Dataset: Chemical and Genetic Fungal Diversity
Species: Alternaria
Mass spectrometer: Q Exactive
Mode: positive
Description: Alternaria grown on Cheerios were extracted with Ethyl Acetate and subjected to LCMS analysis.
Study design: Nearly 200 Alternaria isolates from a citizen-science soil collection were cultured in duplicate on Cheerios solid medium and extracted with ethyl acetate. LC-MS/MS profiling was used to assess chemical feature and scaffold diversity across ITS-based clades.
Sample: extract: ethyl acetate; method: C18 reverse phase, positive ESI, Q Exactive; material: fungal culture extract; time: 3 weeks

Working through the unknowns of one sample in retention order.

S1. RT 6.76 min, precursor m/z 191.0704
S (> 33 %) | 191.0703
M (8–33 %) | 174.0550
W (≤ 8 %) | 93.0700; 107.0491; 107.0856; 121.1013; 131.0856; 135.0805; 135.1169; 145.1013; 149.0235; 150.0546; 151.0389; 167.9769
Reads as calcium adduct ion (CaC5H15N2O3+).

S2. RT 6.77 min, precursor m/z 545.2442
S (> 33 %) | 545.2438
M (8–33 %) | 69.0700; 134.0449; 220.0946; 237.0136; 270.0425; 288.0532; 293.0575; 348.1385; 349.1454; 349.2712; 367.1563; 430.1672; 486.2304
Low-mass fragments fit 69.0700 C5H9+. Formula: undetermined. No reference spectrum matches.

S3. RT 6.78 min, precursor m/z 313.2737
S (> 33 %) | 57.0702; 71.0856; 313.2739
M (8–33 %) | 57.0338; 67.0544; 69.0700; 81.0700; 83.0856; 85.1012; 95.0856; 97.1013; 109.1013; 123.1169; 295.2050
A weak lead: MG 16:0, C19H38O4, [M+H-H2O]+.
Fragment ions: 57.0338 C3H5O+; 57.0702 C4H9+; 67.0544 C5H7+; 69.0700 C5H9+; 71.0856 C5H11+; 81.0700 C6H9+; 83.0856 C6H11+; 85.1012 C6H13+; 95.0856 C7H11+; 97.1013 C7H13+; 109.1013 C8H13+; 123.1169 C9H15+; 313.2739 C19H37O3+ (precursor)

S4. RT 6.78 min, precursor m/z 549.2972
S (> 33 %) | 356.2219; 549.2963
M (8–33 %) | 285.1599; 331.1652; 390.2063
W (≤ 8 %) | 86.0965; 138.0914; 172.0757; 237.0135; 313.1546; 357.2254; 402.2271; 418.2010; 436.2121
Low-mass fragments fit 138.0914 C8H12NO+, 86.0965 C5H12N+. Candidate ion formulas, none certain: C32H41N2O6+ 0.27. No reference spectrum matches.

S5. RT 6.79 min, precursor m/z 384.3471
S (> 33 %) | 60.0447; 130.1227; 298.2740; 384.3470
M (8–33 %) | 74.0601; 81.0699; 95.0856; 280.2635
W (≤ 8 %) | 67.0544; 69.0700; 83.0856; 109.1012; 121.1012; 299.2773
A weak lead: Cer 23:1;O2, C23H45NO3, [M+H]+.
Fragment ions: 60.0447 C2H6NO+; 67.0544 C5H7+; 69.0700 C5H9+; 74.0601 C3H8NO+; 81.0699 C6H9+; 83.0856 C6H11+; 95.0856 C7H11+; 109.1012 C8H13+; 130.1227 C7H16NO+; 280.2635 C18H34NO+; 298.2740 C18H36NO2+; 384.3470 C23H46NO3+ (precursor)

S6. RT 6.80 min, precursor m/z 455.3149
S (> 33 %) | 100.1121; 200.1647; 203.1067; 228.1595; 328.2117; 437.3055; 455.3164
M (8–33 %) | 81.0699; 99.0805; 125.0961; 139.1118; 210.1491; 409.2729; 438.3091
Tentative composition C29H43O4+. This scan alone may not settle the call.

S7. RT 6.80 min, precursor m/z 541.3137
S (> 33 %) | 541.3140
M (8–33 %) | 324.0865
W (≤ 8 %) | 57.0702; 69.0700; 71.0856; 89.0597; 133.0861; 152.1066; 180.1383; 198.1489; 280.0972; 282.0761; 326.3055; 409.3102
Composition C30H46NaO7+; not identified further. This scan alone may not settle the call.

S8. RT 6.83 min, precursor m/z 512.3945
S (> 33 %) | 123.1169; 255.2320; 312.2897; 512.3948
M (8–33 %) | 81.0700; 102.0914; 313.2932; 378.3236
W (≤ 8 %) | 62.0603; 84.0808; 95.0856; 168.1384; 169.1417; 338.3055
C29H54NO6+; most likely C29H53NO6 as [M+H]+. No structure assigned.
Chance of each structure for C29H53NO6 [M+H]+: CCCCCCCCCCCCCC(=O)OCCN1C(C)(C)CC(OC(=O)CCC(=O)O)CC1(C)C (in silico) (0.17); something else (0.83)
Fragment ions: 62.0603 C2H8NO+; 81.0700 C6H9+; 84.0808 C5H10N+; 102.0914 C5H12NO+; 123.1169 C9H15+; 168.1384 C10H18NO+; 255.2320 C16H31O2+; 312.2897 C19H38NO2+; 338.3055 C21H40NO2+; 512.3948 C29H54NO6+ (precursor)

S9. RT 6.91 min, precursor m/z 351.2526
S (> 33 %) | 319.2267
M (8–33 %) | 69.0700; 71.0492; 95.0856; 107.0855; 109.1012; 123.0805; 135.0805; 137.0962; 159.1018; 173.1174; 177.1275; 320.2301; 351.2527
C21H35O4+; most likely C21H34O4 as [M+H]+. No structure assigned.
Fragment ions: 69.0700 C5H9+; 71.0492 C4H7O+; 95.0856 C7H11+; 107.0855 C8H11+; 109.1012 C8H13+; 123.0805 C8H11O+; 135.0805 C9H11O+; 137.0962 C9H13O+; 159.1018 C8H15O3+; 173.1174 C9H17O3+; 177.1275 C12H17O+; 319.2267 C20H31O3+; 351.2527 C21H35O4+ (precursor)

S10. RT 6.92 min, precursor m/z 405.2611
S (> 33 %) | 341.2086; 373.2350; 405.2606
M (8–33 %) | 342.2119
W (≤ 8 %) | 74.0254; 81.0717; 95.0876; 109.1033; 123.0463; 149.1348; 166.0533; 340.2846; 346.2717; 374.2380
C22H38NaO5+; most likely C22H38O5 as [M+Na]+. No structure assigned. This scan alone may not settle the call.
Chance of each structure for C22H38O5 [M+Na]+: CCCCCC(C=CC1C(OC)CC(O)C1CC=CCCCC(=O)O)OC (0.11); COC1(C=CCCCCCCO)CCCC1(CC=CCCCC(=O)O)OC (0.06); COC1CCC(CC=CCCCC(=O)O)(OC)C1C=CCCCCCCO (0.03); something else (0.80)
Fragment ions: 373.2350 C21H34NaO4+; 405.2606 C22H38NaO5+ (precursor)

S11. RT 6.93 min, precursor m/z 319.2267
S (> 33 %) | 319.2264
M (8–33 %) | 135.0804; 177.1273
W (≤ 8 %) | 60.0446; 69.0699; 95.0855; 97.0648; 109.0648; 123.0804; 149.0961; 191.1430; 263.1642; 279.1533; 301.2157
C20H31O3+; most likely C20H30O3 as [M+H]+. No structure assigned.
Fragment ions: 69.0699 C5H9+; 95.0855 C7H11+; 97.0648 C6H9O+; 109.0648 C7H9O+; 123.0804 C8H11O+; 135.0804 C9H11O+; 149.0961 C10H13O+; 177.1273 C12H17O+; 191.1430 C13H19O+; 263.1642 C16H23O3+; 301.2157 C20H29O2+; 319.2264 C20H31O3+ (precursor)

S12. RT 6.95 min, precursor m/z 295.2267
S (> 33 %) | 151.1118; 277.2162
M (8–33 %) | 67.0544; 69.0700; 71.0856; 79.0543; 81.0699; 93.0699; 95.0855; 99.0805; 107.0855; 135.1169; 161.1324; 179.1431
A weak lead: FA 18:3;O, C18H30O3, [M+H]+.
Fragment ions: 67.0544 C5H7+; 69.0700 C5H9+; 71.0856 C5H11+; 79.0543 C6H7+; 81.0699 C6H9+; 93.0699 C7H9+; 95.0855 C7H11+; 99.0805 C6H11O+; 107.0855 C8H11+; 135.1169 C10H15+; 151.1118 C10H15O+; 161.1324 C12H17+; 179.1431 C12H19O+; 277.2162 C18H29O2+

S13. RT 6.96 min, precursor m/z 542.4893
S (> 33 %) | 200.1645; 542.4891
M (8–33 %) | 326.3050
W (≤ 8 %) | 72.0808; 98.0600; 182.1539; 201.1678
Tentative composition C31H64N3O4+.
Fragment ions: 182.1539 C11H20NO+; 200.1645 C11H22NO2+; 326.3050 C20H40NO2+; 542.4891 C31H64N3O4+ (precursor)

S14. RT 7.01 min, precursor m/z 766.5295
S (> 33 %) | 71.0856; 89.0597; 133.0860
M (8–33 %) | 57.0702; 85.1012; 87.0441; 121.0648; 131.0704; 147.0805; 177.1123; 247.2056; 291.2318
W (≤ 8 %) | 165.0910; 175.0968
[M+NH4]+ of C39H72O13; a weak lead is CCCCCCCCCc1ccc(OCCOCCOCCOCCOCCOCCOCCOCCOCCOCCOCCOCCO)cc1 or something close to it.
Chance of each structure for C39H72O13 [M+NH4]+: CCCCCCCCCc1ccc(OCCOCCOCCOCCOCCOCCOCCOCCOCCOCCOCCOCCO)cc1 (0.34); CCCCCCC(C)(C)c1ccc(OCCOCCOCCOCCOCCOCCOCCOCCOCCOCCOCCOCCO)cc1 (0.10); CCC(C)CCC(CC)c1ccc(OCCOCCOCCOCCOCCOCCOCCOCCOCCOCCOCCOCCO)cc1 (0.06); CCCCC(CCCC)c1ccc(OCCOCCOCCOCCOCCOCCOCCOCCOCCOCCOCCOCCO)cc1 (0.03); something else (0.47)
Fragment ions: 57.0702 C4H9+; 71.0856 C5H11+; 85.1012 C6H13+; 87.0441 C4H7O2+; 89.0597 C4H9O2+; 121.0648 C8H9O+; 131.0704 C6H11O3+; 133.0860 C6H13O3+; 147.0805 C10H11O+; 165.0910 C10H13O2+; 175.0968 C8H15O4+; 177.1123 C8H17O4+; 247.2056 C17H27O+; 291.2318 C19H31O2+

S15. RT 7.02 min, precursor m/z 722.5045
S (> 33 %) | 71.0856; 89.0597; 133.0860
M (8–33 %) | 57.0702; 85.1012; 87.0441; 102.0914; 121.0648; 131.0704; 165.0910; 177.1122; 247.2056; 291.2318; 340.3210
[M+NH4]+ of C37H68O12; a weak lead is CCCCCCCCCc1ccc(OCCOCCOCCOCCOCCOCCOCCOCCOCCOCCOCCO)cc1 or something close to it.
Chance of each structure for C37H68O12 [M+NH4]+: CCCCCCCCCc1ccc(OCCOCCOCCOCCOCCOCCOCCOCCOCCOCCOCCO)cc1 (0.37); CCCCCCC(C)(C)c1ccc(OCCOCCOCCOCCOCCOCCOCCOCCOCCOCCOCCO)cc1 (0.11); CCC(C)CCC(CC)c1ccc(OCCOCCOCCOCCOCCOCCOCCOCCOCCOCCOCCO)cc1 (0.06); something else (0.46)
Fragment ions: 57.0702 C4H9+; 71.0856 C5H11+; 85.1012 C6H13+; 87.0441 C4H7O2+; 89.0597 C4H9O2+; 121.0648 C8H9O+; 131.0704 C6H11O3+; 133.0860 C6H13O3+; 165.0910 C10H13O2+; 177.1122 C8H17O4+; 247.2056 C17H27O+; 291.2318 C19H31O2+; 340.3210 C21H42NO2+

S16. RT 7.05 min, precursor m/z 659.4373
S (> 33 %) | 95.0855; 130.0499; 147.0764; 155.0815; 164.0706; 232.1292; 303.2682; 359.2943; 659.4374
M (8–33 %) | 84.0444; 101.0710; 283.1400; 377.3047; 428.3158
[M+H]+ of C36H58N4O7; a weak lead is Fusaristatin A, C=C1NC(=O)C(C)C(CCC(C)C(=O)C=CC(C)=CCCC(C)CCCCCC)OC(=O)C(CCC(N)=O)NC(=O)C(C)CNC1=O or something close to it.
Chance of each structure for C36H58N4O7 [M+H]+: Fusaristatin A, C=C1NC(=O)C(C)C(CCC(C)C(=O)C=CC(C)=CCCC(C)CCCCCC)OC(=O)C(CCC(N)=O)NC(=O)C(C)CNC1=O (0.69); something else (0.31)
Fragment ions: 84.0444 C4H6NO+; 95.0855 C7H11+; 101.0710 C4H9N2O+; 130.0499 C5H8NO3+; 147.0764 C5H11N2O3+; 155.0815 C7H11N2O2+; 164.0706 C9H10NO2+; 232.1292 C9H18N3O4+; 283.1400 C12H19N4O4+; 303.2682 C21H35O+; 359.2943 C24H39O2+; 377.3047 C24H41O3+; 428.3158 C27H42NO3+; 659.4374 C36H59N4O7+ (precursor)

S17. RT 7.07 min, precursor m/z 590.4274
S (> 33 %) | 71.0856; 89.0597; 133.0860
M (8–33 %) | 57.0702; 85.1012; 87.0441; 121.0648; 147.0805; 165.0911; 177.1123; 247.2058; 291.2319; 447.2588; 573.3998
[M+NH4]+ of C31H56O9; a weak lead is CCCCCCCCCc1ccc(OCCOCCOCCOCCOCCOCCOCCOCCO)cc1 or something close to it.
Chance of each structure for C31H56O9 [M+NH4]+: CCCCCCCCCc1ccc(OCCOCCOCCOCCOCCOCCOCCOCCO)cc1 (0.30); CCCCCCC(C)(C)c1ccc(OCCOCCOCCOCCOCCOCCOCCOCCO)cc1 (0.20); something else (0.50)
Fragment ions: 57.0702 C4H9+; 71.0856 C5H11+; 85.1012 C6H13+; 87.0441 C4H7O2+; 121.0648 C8H9O+; 147.0805 C10H11O+; 165.0911 C10H13O2+; 247.2058 C17H27O+; 291.2319 C19H31O2+; 447.2588 C22H39O9+; 573.3998 C31H57O9+

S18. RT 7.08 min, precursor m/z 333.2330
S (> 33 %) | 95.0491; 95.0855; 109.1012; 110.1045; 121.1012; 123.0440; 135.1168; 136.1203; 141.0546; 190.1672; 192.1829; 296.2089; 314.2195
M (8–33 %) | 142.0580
Low-mass fragments fit 135.1168 C10H15+, 123.0440 C7H7O2+, 109.1012 C8H13+, 95.0855 C7H11+, 95.0491 C6H7O+. Formula: undetermined. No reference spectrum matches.

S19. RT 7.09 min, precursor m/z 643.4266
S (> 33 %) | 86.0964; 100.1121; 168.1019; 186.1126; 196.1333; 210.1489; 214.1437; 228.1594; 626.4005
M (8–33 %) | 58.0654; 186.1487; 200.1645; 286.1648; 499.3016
[M+NH4]+ of C32H55N3O9; a weak lead is CCC(C)C1C(=O)OC(C(C)C)C(=O)N(C)C(C(C)CC)C(=O)OC(C)C(=O)N(C)C(C(C)CC)C(=O)OC(C)C(=O)N1C or something close to it.
Fragment ions: 58.0654 C3H8N+; 86.0964 C5H12N+; 100.1121 C6H14N+; 168.1019 C9H14NO2+; 186.1126 C9H16NO3+; 186.1487 C10H20NO2+; 196.1333 C11H18NO2+; 200.1645 C11H22NO2+; 210.1489 C12H20NO2+; 214.1437 C11H20NO3+; 228.1594 C12H22NO3+; 286.1648 C14H24NO5+; 499.3016 C25H43N2O8+; 626.4005 C32H56N3O9+

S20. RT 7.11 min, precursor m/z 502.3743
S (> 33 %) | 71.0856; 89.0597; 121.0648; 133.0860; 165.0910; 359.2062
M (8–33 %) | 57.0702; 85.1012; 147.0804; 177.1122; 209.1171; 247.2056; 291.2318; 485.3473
[M+NH4]+ of C27H48O7; a weak lead is CCCCCCCCCc1ccc(OCCOCCOCCOCCOCCOCCO)cc1 or something close to it.
Chance of each structure for C27H48O7 [M+NH4]+: CCCCCCC(C)(C)c1ccc(OCCOCCOCCOCCOCCOCCO)cc1 (0.21); CCCCCCCCCc1ccc(OCCOCCOCCOCCOCCOCCO)cc1 (0.14); something else (0.65)
Fragment ions: 57.0702 C4H9+; 71.0856 C5H11+; 85.1012 C6H13+; 121.0648 C8H9O+; 147.0804 C10H11O+; 165.0910 C10H13O2+; 209.1171 C12H17O3+; 247.2056 C17H27O+; 359.2062 C18H31O7+; 485.3473 C27H49O7+

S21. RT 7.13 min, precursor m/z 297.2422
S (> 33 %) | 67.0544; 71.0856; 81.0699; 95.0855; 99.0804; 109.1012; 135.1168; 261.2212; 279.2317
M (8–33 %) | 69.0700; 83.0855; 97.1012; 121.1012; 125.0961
A weak lead: FA 18:1;O2, C18H34O4, [M+H-H2O]+.
Fragment ions: 67.0544 C5H7+; 69.0700 C5H9+; 71.0856 C5H11+; 81.0699 C6H9+; 83.0855 C6H11+; 95.0855 C7H11+; 97.1012 C7H13+; 99.0804 C6H11O+; 109.1012 C8H13+; 125.0961 C8H13O+; 135.1168 C10H15+; 261.2212 C18H29O+; 279.2317 C18H31O2+

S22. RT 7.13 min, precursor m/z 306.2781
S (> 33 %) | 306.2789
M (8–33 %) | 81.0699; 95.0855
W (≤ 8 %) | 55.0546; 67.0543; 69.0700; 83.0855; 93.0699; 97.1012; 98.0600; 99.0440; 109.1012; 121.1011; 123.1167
Tentative composition C20H36NO+.
Fragment ions: 55.0546 C4H7+; 67.0543 C5H7+; 69.0700 C5H9+; 81.0699 C6H9+; 83.0855 C6H11+; 93.0699 C7H9+; 95.0855 C7H11+; 97.1012 C7H13+; 98.0600 C5H8NO+; 109.1012 C8H13+; 123.1167 C9H15+; 306.2789 C20H36NO+ (precursor)

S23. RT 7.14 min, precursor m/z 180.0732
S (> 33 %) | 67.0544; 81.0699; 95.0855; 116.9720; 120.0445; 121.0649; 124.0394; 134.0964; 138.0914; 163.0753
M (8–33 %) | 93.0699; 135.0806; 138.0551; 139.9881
Low-mass fragments fit 134.0964 C9H12N+. Formula: undetermined. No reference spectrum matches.

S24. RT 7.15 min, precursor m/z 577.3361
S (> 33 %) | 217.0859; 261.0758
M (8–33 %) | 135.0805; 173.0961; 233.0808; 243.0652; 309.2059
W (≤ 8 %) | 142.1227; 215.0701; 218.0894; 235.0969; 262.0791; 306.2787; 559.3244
C30H50NaO9+; most likely C30H50O9 as [M+Na]+. No structure assigned. This scan alone may not settle the call.
Fragment ions: 135.0805 C9H11O+; 173.0961 C12H13O+; 215.0701 C13H11O3+; 217.0859 C13H13O3+; 233.0808 C13H13O4+; 243.0652 C14H11O4+; 261.0758 C14H13O5+; 309.2059 C18H29O4+

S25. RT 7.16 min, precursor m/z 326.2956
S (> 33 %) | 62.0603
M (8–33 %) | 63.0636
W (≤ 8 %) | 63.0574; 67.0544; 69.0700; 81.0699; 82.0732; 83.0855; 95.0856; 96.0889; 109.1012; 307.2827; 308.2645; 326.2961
Low-mass fragments fit 95.0856 C7H11+, 81.0699 C6H9+, 67.0544 C5H7+, 62.0603 C2H8NO+. Formula: undetermined. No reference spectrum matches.

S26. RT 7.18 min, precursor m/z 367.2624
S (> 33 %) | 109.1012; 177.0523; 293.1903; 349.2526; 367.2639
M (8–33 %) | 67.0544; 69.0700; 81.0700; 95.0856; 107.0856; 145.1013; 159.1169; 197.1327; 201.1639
Composition C25H35O2+; not identified further.
Fragment ions: 67.0544 C5H7+; 69.0700 C5H9+; 81.0700 C6H9+; 95.0856 C7H11+; 107.0856 C8H11+; 109.1012 C8H13+; 145.1013 C11H13+; 159.1169 C12H15+; 197.1327 C15H17+; 201.1639 C15H21+; 293.1903 C21H25O+; 349.2526 C25H33O+; 367.2639 C25H35O2+ (precursor)

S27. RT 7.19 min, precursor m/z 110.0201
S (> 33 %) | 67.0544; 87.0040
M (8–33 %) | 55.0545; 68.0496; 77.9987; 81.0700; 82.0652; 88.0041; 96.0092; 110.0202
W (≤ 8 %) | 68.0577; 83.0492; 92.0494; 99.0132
Reads as magnesium adduct ion (MgC2H4N3O+). This scan alone may not settle the call.

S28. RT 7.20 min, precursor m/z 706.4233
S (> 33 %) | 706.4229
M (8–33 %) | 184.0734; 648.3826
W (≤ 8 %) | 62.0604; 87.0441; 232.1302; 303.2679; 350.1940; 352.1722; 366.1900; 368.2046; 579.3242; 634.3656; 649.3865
Low-mass fragments fit 87.0441 C4H7O2+, 62.0604 C2H8NO+. Formula: undetermined. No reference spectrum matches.

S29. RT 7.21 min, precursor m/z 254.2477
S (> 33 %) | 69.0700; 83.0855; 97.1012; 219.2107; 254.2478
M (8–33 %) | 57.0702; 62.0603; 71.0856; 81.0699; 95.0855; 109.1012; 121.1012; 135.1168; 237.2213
C16H32NO+; most likely C16H31NO as [M+H]+. No structure assigned.
Fragment ions: 57.0702 C4H9+; 62.0603 C2H8NO+; 69.0700 C5H9+; 71.0856 C5H11+; 81.0699 C6H9+; 83.0855 C6H11+; 95.0855 C7H11+; 97.1012 C7H13+; 109.1012 C8H13+; 135.1168 C10H15+; 219.2107 C16H27+; 237.2213 C16H29O+; 254.2478 C16H32NO+ (precursor)
